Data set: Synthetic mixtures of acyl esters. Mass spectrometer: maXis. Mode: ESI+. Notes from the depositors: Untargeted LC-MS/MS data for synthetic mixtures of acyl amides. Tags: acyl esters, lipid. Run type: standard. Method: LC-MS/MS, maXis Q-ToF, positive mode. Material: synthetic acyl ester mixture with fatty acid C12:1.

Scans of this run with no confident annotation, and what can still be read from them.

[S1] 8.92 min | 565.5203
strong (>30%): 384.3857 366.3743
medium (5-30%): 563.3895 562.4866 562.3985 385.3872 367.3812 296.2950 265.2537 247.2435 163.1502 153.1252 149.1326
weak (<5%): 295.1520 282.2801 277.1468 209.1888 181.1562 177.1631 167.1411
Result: The ion is C36H69O4+. This scan alone may not settle the call. Some main peaks are unassigned, so the spectrum may be mixed.

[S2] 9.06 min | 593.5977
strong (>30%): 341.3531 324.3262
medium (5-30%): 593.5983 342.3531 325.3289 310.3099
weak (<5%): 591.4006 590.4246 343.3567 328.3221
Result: Likely formula C38H76N2O2 ([M+H]+, ion C38H77N2O2+).

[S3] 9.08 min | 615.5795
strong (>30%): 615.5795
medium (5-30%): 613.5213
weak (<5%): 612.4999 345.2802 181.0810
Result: The ion is C38H76N2NaO2+. Another ion of the same compound would help confirm this.
